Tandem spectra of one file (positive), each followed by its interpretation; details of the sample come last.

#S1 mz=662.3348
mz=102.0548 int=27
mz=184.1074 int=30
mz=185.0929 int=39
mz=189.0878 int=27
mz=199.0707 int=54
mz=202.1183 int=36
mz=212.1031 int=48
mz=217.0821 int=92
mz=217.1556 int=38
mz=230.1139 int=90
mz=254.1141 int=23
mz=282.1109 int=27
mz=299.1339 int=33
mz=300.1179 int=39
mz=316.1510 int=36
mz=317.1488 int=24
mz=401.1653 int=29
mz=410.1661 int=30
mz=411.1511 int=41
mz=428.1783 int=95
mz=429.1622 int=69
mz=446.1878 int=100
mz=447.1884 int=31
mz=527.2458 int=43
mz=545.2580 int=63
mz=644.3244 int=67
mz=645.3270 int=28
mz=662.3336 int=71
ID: Neutral losses: H2O to 644.3244. Small ions: 102.0548 C4H8NO2+. Candidate ion formulas, none certain: C29H53NNaO14+, score 0.32. Retention time: 118 s.

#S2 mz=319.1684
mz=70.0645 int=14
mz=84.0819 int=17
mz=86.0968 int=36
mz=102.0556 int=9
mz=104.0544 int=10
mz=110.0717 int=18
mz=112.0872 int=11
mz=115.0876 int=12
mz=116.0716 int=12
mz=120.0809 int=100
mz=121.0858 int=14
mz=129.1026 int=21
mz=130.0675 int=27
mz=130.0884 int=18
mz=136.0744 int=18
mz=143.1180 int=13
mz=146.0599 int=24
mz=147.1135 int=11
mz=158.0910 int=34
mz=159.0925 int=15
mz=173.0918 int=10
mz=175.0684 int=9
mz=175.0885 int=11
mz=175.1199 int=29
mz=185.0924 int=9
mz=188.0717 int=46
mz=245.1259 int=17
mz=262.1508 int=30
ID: Small ions: 116.0716 C5H10NO2+, 115.0876 C5H11N2O+, 102.0556 C4H8NO2+, 86.0968 C5H12N+, 84.0819 C5H10N+, 70.0645 C4H8N+. Possible markers: 86.0968 (leucine or isoleucine immonium), 84.0819 (lysine or pipecolate immonium). Retention time: 114 s.

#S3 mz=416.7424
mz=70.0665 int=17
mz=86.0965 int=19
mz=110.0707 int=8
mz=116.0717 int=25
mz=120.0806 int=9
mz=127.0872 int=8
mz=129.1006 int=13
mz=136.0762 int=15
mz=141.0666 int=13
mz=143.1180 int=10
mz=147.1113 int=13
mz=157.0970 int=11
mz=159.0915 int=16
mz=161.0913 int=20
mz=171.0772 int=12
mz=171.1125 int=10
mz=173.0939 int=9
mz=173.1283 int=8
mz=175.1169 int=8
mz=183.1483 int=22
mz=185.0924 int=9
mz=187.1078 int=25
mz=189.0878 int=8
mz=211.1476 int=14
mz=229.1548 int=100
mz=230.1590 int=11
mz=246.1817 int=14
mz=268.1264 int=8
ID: Small ions: 147.1113 C6H15N2O2+, 116.0717 C5H10NO2+, 86.0965 C5H12N+, 70.0665 C4H8N+. Possible markers: 86.0965 (leucine or isoleucine immonium), 70.0665 (proline immonium). Retention time: 120 s.

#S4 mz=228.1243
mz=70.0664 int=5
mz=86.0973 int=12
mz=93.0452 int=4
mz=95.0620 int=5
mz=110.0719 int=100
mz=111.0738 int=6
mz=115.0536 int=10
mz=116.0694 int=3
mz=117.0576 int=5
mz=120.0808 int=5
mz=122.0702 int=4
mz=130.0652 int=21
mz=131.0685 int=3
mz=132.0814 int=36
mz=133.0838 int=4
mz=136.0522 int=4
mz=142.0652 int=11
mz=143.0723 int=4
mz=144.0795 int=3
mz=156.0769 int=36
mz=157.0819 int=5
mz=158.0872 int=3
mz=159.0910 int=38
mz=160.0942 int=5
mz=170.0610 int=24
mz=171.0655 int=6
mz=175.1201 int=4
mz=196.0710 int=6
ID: Candidate ion formulas, none certain: C11H18NO4+, score 0.52. If C11H18NO4+: fragment formulas: 142.0652 C10H8N+, 132.0814 C9H10N+, 130.0652 C9H8N+, 115.0536 C9H7+, 86.0973 C5H12N+, 70.0664 C4H8N+. Retention time: 84 s.

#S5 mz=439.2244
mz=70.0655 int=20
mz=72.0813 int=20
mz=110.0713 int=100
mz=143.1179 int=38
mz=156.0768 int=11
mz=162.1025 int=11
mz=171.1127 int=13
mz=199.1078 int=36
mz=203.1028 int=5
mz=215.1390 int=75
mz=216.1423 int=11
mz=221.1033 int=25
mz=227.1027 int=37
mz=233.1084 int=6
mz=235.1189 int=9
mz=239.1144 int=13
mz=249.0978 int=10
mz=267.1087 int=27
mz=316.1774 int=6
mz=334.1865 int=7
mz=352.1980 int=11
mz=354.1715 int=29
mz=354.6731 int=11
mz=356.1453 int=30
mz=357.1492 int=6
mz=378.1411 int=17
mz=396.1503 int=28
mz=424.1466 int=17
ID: Small ions: 72.0813 C4H10N+, 70.0655 C4H8N+. Possible markers: 70.0655 (proline immonium). Candidate ion formulas, none certain: C25H31N2O5+, score 0.25. Retention time: 134 s.

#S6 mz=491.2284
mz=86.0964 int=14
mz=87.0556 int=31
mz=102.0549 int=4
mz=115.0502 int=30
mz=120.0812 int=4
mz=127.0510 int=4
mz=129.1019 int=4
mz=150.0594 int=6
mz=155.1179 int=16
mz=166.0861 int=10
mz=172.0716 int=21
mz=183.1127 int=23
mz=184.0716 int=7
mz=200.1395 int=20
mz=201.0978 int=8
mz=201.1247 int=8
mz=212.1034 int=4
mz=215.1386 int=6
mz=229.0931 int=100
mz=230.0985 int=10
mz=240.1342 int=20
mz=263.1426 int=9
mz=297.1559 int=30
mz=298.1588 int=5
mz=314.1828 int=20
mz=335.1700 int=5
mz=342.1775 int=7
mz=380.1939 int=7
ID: Ion C19H35N6O7S+, likely [M+H]+ of C19H34N6O7S; structure open. Class: Polypeptides. Estimated probability 0.90. Retention time: 134 s.
Peak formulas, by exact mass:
- 240.1342 = C11H18N3O3+
- 229.0931 = C8H13N4O4+
- 215.1386 = C10H19N2O3+
- 212.1034 = C9H14N3O3+
- 201.1247 = C9H17N2O3+
- 201.0978 = C7H13N4O3+
- 200.1395 = C9H18N3O2+
- 184.0716 = C7H10N3O3+
- 183.1127 = C9H15N2O2+
- 172.0716 = C6H10N3O3+
- 166.0861 = C9H12NO2+
- 155.1179 = C8H15N2O+
- 150.0594 = C5H12NO2S+
- 127.0510 = C5H7N2O2+
- 115.0502 = C4H7N2O2+
- 102.0549 = C4H8NO2+
- 87.0556 = C3H7N2O+
- 86.0964 = C5H12N+

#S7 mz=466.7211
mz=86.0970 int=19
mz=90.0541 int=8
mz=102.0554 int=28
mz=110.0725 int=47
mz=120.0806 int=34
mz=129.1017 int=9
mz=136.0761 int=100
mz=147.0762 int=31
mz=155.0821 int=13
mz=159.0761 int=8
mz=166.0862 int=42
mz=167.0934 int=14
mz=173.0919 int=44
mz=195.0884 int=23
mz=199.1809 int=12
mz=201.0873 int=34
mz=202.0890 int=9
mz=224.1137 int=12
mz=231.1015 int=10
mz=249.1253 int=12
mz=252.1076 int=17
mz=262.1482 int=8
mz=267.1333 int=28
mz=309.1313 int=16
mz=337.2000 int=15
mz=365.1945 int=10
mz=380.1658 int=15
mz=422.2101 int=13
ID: Small ions: 102.0554 C4H8NO2+, 90.0541 C3H8NO2+, 86.0970 C5H12N+. Possible markers: 86.0970 (leucine or isoleucine immonium). Retention time: 130 s.

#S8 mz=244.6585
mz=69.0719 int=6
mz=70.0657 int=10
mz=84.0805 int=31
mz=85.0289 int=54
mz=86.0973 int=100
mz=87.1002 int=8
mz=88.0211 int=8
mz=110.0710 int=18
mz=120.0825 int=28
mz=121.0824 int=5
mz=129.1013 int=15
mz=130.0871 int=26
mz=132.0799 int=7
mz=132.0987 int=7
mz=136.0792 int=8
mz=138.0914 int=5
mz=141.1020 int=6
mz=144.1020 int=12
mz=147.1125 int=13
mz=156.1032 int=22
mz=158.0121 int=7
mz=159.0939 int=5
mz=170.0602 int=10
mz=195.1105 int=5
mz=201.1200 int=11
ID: No annotation. Retention time: 102 s.

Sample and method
Species: Mus musculus
Acquired on: impact
Preparation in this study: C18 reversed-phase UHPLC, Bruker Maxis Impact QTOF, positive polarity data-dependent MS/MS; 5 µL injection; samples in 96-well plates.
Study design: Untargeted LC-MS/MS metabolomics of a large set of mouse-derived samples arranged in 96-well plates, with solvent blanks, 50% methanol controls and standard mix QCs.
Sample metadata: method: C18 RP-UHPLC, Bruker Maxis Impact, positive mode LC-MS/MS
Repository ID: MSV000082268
